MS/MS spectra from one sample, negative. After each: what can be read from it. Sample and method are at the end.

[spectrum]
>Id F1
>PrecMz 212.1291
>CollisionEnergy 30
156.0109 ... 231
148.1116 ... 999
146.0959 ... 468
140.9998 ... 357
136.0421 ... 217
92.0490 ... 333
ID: Unknown. The spectrum may be mixed. Elutes at 6.2 min.

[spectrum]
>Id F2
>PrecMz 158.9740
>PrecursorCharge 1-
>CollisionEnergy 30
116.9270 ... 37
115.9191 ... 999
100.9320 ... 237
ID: Reads as inorganic or metal-containing ion. Confidence 0.80. Elutes at 6.2 min.

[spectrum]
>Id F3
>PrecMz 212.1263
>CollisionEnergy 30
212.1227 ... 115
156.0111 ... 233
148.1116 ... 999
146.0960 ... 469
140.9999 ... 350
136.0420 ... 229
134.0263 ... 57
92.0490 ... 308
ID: Unknown. The spectrum may be mixed. Elutes at 6.2 min.

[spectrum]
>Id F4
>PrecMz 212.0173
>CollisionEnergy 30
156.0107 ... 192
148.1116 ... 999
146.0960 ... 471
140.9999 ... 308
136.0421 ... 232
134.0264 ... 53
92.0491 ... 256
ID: No annotation. The spectrum may be mixed. Elutes at 6.2 min.

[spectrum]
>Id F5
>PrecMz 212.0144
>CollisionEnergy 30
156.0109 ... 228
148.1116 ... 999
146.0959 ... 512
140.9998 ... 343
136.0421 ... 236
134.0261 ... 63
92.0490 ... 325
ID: Not annotated. The spectrum may be mixed. Elutes at 6.2 min.

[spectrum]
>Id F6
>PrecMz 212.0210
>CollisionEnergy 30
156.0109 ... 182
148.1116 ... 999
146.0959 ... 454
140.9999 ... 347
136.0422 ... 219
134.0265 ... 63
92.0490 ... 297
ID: Not annotated. The spectrum may be mixed. Elutes at 6.2 min.

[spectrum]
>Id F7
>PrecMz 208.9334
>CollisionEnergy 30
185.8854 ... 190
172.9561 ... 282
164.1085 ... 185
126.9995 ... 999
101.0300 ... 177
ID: Reads as inorganic or metal-containing ion. This scan alone may not settle the call. Confidence 0.77. Elutes at 6.2 min.

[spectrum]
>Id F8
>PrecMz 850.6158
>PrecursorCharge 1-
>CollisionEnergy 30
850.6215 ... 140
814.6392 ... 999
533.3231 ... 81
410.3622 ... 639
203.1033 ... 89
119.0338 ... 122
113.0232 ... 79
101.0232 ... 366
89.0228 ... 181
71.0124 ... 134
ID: Probably HexCer 40:1;O4, C46H89NO10, as [M+Cl]-. Confidence 0.83. Elutes at 6.2 min.
Peaks: 101.0232 C4H5O3- | 113.0232 C5H5O3- | 119.0338 C4H7O4- | 410.3622 C25H48NO3- | 533.3231 C28H50ClO7- | 814.6392 C46H88NO10- | 850.6215 C46H89ClNO10- precursor

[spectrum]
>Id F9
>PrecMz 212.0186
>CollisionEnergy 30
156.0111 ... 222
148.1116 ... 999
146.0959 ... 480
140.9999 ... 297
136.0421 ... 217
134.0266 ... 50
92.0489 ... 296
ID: Not annotated. The spectrum may be mixed. Elutes at 6.2 min.

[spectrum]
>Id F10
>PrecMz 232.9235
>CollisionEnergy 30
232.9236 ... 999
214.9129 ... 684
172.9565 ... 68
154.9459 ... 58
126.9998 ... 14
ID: Reads as inorganic or metal-containing ion. Confidence 0.80. Elutes at 6.2 min.

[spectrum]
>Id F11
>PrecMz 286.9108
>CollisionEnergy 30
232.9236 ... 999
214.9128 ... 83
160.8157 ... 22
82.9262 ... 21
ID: Reads as inorganic or metal-containing ion. Confidence 0.65. Elutes at 6.2 min.

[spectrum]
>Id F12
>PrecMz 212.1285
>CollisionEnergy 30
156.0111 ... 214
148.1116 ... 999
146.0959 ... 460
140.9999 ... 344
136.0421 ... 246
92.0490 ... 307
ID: Losses from the precursor: CH2O2 + H2O to 148.1116. The spectrum may be mixed. Elutes at 6.2 min.

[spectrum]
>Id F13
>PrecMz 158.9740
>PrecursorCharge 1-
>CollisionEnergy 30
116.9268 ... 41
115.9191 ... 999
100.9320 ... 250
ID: Reads as inorganic or metal-containing ion. Confidence 0.80. Elutes at 6.2 min.

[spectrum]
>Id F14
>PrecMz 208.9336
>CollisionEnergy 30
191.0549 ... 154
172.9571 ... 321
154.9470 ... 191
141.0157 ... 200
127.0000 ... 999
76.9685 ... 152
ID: Probably not a sample metabolite as such: magnesium adduct ion, MgC3H2O7Cl-. Confidence 0.50. Elutes at 6.2 min.

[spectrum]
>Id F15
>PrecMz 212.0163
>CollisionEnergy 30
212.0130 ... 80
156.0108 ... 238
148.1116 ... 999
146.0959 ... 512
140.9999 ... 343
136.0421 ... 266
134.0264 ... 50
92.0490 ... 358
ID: No annotation. The spectrum may be mixed. Elutes at 6.3 min.

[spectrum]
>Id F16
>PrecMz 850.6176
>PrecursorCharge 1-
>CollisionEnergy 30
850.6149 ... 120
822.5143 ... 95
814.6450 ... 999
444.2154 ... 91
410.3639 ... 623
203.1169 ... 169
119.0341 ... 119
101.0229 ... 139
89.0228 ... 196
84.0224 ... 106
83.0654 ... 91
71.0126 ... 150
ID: Best ion formula, uncertain: C46H89ClNO10-. Elutes at 6.3 min.

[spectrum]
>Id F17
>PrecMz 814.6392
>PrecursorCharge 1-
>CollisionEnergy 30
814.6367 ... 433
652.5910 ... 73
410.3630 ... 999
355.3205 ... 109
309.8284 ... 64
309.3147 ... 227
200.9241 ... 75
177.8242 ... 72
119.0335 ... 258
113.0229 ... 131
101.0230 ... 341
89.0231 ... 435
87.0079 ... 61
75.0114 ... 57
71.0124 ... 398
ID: Not annotated. Elutes at 6.3 min.

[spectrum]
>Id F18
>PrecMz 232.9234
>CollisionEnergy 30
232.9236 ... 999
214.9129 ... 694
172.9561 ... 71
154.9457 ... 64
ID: Reads as inorganic or metal-containing ion. Confidence 0.80. Elutes at 6.3 min.

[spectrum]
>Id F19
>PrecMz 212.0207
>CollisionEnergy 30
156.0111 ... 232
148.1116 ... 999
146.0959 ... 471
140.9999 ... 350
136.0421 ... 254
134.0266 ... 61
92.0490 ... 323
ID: No confident match or formula. The spectrum may be mixed. Elutes at 6.3 min.

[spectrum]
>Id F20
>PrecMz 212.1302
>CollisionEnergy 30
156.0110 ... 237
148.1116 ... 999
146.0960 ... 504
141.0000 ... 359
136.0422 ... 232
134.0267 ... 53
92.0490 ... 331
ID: Unknown. The spectrum may be mixed. Elutes at 6.3 min.

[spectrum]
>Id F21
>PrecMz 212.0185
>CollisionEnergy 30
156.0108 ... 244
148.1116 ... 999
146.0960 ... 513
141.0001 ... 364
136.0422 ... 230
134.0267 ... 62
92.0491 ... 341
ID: No confident match or formula. The spectrum may be mixed. Elutes at 6.3 min.

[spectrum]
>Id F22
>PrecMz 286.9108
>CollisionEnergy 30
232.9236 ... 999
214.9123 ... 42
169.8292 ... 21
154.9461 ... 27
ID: Reads as inorganic or metal-containing ion. This scan alone may not settle the call. Confidence 0.78. Elutes at 6.3 min.

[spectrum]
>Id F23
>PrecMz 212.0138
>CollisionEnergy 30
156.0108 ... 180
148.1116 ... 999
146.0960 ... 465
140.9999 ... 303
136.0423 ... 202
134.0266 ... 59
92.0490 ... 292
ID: No confident match or formula. The spectrum may be mixed. Elutes at 6.3 min.

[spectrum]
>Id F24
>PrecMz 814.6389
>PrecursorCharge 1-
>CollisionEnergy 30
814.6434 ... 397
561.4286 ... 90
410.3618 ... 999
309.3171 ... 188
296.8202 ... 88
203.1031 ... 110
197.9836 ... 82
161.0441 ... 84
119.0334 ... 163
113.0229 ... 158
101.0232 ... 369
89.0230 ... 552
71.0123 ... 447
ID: Unassigned. Elutes at 6.3 min.

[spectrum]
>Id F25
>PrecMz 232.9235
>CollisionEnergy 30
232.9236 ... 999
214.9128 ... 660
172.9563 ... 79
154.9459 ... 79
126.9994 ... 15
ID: Reads as inorganic or metal-containing ion. Confidence 0.80. Elutes at 6.3 min.

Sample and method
Source: Homo sapiens
MS platform: Thermo Q Exactive Plus Orbitrap
Preparation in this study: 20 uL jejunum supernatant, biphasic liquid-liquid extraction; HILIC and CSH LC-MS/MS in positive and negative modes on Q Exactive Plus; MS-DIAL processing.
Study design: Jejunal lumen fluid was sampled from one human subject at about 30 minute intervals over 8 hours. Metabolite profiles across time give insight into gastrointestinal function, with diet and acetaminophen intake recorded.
Time: time point 7
Method: CSH, negative mode
Material: jejunum lumen supernatant
Sample: factor: Time point 7
Dataset: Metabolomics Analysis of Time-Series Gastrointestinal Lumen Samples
